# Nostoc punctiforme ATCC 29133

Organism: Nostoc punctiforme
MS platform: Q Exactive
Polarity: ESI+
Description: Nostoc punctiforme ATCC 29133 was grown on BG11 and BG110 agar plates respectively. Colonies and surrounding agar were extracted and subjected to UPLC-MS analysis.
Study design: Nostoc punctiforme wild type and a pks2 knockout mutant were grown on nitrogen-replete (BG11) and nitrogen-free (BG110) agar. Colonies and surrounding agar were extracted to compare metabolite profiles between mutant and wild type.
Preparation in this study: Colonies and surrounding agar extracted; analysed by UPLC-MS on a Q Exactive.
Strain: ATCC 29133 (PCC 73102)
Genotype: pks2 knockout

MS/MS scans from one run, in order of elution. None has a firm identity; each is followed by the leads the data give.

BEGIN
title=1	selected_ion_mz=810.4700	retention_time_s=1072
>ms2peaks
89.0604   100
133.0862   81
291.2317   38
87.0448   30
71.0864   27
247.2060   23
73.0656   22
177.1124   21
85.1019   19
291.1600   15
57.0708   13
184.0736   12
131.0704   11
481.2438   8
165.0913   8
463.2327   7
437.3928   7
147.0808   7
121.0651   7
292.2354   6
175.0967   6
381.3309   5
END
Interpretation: By mass alone: 133.0862 C6H13O3+, 131.0704 C6H11O3+, 121.0651 C8H9O+, 89.0604 C4H9O2+, 87.0448 C4H7O2+, 85.1019 C6H13+, 73.0656 C4H9O+, 71.0864 C5H11+, 57.0708 C4H9+. Possible markers: 133.0862 (polyethylene glycol unit), 89.0604 (polyethylene glycol unit). Formula: undetermined. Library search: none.

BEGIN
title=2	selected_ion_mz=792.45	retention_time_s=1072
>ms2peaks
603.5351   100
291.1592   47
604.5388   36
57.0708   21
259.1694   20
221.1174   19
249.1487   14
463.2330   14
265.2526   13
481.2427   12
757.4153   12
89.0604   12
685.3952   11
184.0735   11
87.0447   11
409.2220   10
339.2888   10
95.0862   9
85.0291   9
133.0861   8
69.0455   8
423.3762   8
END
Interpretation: By mass alone: 95.0862 C7H11+, 89.0604 C4H9O2+, 87.0447 C4H7O2+, 85.0291 C4H5O2+, 69.0455 C3H5N2+, 57.0708 C4H9+. Formula: undetermined. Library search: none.

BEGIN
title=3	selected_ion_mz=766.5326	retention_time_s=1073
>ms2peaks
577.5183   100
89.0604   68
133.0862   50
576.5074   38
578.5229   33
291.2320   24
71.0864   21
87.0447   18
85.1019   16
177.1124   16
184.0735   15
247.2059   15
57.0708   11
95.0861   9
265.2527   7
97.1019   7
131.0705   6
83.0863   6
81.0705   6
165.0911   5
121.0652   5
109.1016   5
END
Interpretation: By mass alone: 133.0862 C6H13O3+, 131.0705 C6H11O3+, 121.0652 C8H9O+, 109.1016 C8H13+, 97.1019 C7H13+, 95.0861 C7H11+, 89.0604 C4H9O2+, 87.0447 C4H7O2+, 85.1019 C6H13+, 83.0863 C6H11+, 81.0705 C6H9+, 71.0864 C5H11+, 57.0708 C4H9+. Possible markers: 133.0862 (polyethylene glycol unit), 89.0604 (polyethylene glycol unit). Formula: undetermined. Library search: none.

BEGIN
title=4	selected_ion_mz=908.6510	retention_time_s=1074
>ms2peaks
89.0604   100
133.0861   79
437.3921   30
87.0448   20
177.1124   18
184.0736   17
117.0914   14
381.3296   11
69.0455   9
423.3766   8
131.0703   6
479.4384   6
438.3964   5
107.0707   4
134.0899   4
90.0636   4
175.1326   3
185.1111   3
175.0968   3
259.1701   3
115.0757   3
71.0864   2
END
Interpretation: By mass alone: 133.0861 C6H13O3+, 117.0914 C6H13O2+, 89.0604 C4H9O2+, 87.0448 C4H7O2+, 69.0455 C3H5N2+. Possible markers: 133.0861 (polyethylene glycol unit), 89.0604 (polyethylene glycol unit). Formula: undetermined. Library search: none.

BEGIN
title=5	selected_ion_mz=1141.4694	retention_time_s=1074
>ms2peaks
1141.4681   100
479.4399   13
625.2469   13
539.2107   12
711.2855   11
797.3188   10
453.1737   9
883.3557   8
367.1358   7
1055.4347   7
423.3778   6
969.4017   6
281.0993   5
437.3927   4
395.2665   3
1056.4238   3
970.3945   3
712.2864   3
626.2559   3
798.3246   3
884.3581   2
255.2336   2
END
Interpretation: Formula: undetermined. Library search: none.

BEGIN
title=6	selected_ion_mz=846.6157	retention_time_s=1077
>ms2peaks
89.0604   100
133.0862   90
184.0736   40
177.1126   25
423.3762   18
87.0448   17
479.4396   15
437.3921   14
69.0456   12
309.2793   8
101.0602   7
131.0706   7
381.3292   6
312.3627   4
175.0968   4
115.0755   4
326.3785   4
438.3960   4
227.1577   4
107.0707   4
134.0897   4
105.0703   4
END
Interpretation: By mass alone: 133.0862 C6H13O3+, 131.0706 C6H11O3+, 101.0602 C5H9O2+, 89.0604 C4H9O2+, 87.0448 C4H7O2+, 69.0456 C3H5N2+. Possible markers: 133.0862 (polyethylene glycol unit), 89.0604 (polyethylene glycol unit). Formula: undetermined. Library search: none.

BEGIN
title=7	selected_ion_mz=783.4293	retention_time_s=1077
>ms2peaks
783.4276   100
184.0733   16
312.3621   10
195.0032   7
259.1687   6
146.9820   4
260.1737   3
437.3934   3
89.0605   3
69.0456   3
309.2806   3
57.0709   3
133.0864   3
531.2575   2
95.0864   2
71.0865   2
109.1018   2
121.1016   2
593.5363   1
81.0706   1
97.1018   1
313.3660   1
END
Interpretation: By mass alone: 133.0864 C6H13O3+, 121.1016 C9H13+, 109.1018 C8H13+, 97.1018 C7H13+, 95.0864 C7H11+, 89.0605 C4H9O2+, 81.0706 C6H9+, 71.0865 C5H11+, 69.0456 C3H5N2+. Possible markers: 133.0864 (polyethylene glycol unit), 89.0605 (polyethylene glycol unit). Formula: undetermined. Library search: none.

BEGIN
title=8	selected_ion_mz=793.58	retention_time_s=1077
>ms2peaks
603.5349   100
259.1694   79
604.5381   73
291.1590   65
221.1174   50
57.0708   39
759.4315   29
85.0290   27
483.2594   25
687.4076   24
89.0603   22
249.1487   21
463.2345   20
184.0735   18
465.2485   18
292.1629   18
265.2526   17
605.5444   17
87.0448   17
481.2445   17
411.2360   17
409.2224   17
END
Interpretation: By mass alone: 89.0603 C4H9O2+, 87.0448 C4H7O2+, 85.0290 C4H5O2+, 57.0708 C4H9+. Possible markers: 89.0603 (polyethylene glycol unit). Formula: undetermined. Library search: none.

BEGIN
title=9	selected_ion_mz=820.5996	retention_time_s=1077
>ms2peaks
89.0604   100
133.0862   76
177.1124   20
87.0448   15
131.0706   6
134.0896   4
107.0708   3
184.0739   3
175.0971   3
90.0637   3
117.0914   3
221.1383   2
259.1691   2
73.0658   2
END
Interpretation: By mass alone: 133.0862 C6H13O3+, 131.0706 C6H11O3+, 89.0604 C4H9O2+, 87.0448 C4H7O2+. Possible markers: 133.0862 (polyethylene glycol unit), 89.0604 (polyethylene glycol unit). Formula: undetermined. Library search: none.

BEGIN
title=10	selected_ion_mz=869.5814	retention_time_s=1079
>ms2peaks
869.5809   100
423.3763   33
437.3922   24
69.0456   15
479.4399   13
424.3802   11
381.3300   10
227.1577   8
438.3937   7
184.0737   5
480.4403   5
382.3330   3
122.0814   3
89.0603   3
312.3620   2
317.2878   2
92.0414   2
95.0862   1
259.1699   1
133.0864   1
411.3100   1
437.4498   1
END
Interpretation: By mass alone: 122.0814 C4H12NO3+, 89.0603 C4H9O2+, 69.0456 C3H5N2+. Formula: undetermined. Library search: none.

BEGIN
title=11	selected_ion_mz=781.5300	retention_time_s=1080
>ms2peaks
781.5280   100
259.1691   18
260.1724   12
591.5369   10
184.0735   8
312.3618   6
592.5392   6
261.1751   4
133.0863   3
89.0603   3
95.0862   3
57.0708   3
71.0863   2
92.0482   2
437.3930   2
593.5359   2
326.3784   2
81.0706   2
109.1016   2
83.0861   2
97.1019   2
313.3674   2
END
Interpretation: By mass alone: 133.0863 C6H13O3+, 109.1016 C8H13+, 97.1019 C7H13+, 95.0862 C7H11+, 89.0603 C4H9O2+, 83.0861 C6H11+, 81.0706 C6H9+, 71.0863 C5H11+. Possible markers: 133.0863 (polyethylene glycol unit), 89.0603 (polyethylene glycol unit). Formula: undetermined. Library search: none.

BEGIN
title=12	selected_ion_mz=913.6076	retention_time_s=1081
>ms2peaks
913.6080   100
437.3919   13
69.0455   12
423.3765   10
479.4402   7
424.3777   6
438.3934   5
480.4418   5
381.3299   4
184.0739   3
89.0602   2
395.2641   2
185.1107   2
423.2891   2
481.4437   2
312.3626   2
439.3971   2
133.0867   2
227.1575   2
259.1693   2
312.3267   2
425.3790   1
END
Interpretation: By mass alone: 133.0867 C6H13O3+, 89.0602 C4H9O2+, 69.0455 C3H5N2+. Possible markers: 133.0867 (polyethylene glycol unit), 89.0602 (polyethylene glycol unit). Formula: undetermined. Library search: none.

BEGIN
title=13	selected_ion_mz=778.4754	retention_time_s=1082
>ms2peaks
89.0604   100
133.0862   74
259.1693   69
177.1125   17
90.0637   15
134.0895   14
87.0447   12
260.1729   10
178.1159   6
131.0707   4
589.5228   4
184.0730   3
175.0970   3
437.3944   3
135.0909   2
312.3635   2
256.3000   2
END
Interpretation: By mass alone: 133.0862 C6H13O3+, 89.0604 C4H9O2+, 87.0447 C4H7O2+. Possible markers: 133.0862 (polyethylene glycol unit), 89.0604 (polyethylene glycol unit). Formula: undetermined. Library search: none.

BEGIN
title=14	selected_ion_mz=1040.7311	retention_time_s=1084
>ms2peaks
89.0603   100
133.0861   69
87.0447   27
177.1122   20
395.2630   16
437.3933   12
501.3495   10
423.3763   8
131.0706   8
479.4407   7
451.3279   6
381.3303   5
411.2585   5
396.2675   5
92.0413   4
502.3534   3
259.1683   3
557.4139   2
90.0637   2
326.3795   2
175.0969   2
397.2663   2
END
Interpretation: By mass alone: 133.0861 C6H13O3+, 131.0706 C6H11O3+, 89.0603 C4H9O2+, 87.0447 C4H7O2+. Possible markers: 133.0861 (polyethylene glycol unit), 89.0603 (polyethylene glycol unit). Formula: undetermined. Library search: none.

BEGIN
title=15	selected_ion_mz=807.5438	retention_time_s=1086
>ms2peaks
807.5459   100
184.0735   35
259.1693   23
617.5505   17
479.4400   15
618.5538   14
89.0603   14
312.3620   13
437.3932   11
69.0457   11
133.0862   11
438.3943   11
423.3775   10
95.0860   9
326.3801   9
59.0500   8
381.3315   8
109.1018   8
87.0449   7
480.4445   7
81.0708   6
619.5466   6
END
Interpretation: By mass alone: 133.0862 C6H13O3+, 109.1018 C8H13+, 95.0860 C7H11+, 89.0603 C4H9O2+, 87.0449 C4H7O2+, 81.0708 C6H9+, 69.0457 C3H5N2+, 59.0500 C3H7O+. Possible markers: 133.0862 (polyethylene glycol unit), 89.0603 (polyethylene glycol unit). Formula: undetermined. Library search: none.

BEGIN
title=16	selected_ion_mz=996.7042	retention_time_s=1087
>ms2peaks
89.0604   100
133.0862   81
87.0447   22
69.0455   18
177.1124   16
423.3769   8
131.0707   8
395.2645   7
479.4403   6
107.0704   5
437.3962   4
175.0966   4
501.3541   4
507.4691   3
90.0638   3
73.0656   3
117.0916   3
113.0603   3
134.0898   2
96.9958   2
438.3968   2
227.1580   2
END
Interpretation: By mass alone: 133.0862 C6H13O3+, 131.0707 C6H11O3+, 89.0604 C4H9O2+, 87.0447 C4H7O2+, 69.0455 C3H5N2+. Possible markers: 133.0862 (polyethylene glycol unit), 89.0604 (polyethylene glycol unit). Formula: undetermined. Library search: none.

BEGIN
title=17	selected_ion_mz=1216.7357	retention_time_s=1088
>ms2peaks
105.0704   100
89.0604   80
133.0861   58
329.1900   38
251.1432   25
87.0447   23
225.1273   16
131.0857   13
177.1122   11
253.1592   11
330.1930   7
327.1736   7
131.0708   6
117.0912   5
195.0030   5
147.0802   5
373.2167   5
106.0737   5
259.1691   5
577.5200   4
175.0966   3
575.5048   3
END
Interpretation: By mass alone: 133.0861 C6H13O3+, 131.0857 C10H11+, 131.0708 C6H11O3+, 117.0912 C6H13O2+, 105.0704 C8H9+, 89.0604 C4H9O2+, 87.0447 C4H7O2+. Possible markers: 133.0861 (polyethylene glycol unit), 89.0604 (polyethylene glycol unit). Formula: undetermined. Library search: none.

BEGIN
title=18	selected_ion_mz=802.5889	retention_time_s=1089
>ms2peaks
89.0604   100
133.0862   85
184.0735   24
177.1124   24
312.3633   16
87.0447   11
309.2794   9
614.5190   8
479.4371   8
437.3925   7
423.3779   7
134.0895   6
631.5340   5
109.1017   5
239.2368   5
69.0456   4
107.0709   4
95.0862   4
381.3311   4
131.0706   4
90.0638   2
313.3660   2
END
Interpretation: By mass alone: 133.0862 C6H13O3+, 89.0604 C4H9O2+, 87.0447 C4H7O2+. Possible markers: 133.0862 (polyethylene glycol unit), 89.0604 (polyethylene glycol unit). Formula: undetermined. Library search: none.

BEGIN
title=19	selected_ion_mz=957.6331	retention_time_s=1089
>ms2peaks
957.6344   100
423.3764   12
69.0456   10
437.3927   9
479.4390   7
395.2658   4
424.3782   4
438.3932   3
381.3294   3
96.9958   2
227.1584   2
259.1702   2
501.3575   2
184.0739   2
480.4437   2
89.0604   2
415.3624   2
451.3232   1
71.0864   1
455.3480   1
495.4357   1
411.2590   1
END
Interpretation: By mass alone: 89.0604 C4H9O2+, 71.0864 C5H11+, 69.0456 C3H5N2+. Formula: undetermined. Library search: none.

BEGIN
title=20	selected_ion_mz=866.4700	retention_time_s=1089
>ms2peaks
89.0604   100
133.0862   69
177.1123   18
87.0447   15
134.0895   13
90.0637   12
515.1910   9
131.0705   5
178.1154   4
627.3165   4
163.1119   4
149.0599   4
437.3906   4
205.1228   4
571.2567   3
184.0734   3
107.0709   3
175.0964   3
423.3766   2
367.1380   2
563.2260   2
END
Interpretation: By mass alone: 133.0862 C6H13O3+, 131.0705 C6H11O3+, 89.0604 C4H9O2+, 87.0447 C4H7O2+. Possible markers: 133.0862 (polyethylene glycol unit), 89.0604 (polyethylene glycol unit). Formula: undetermined. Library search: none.

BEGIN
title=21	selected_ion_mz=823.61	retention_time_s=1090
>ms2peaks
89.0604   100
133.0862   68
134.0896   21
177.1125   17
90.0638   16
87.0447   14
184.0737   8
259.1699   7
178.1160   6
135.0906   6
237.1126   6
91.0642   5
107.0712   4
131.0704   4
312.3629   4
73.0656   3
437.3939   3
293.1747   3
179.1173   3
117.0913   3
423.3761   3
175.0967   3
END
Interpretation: By mass alone: 133.0862 C6H13O3+, 89.0604 C4H9O2+, 87.0447 C4H7O2+. Possible markers: 133.0862 (polyethylene glycol unit), 89.0604 (polyethylene glycol unit). Formula: undetermined. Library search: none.

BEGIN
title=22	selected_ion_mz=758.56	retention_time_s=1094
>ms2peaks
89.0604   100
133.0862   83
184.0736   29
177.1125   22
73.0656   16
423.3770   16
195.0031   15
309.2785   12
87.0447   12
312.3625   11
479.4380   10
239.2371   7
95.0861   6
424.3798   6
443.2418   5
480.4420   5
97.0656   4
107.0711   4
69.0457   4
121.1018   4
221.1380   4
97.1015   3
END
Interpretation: By mass alone: 133.0862 C6H13O3+, 95.0861 C7H11+, 89.0604 C4H9O2+, 87.0447 C4H7O2+, 73.0656 C4H9O+. Possible markers: 133.0862 (polyethylene glycol unit), 89.0604 (polyethylene glycol unit). Formula: undetermined. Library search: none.
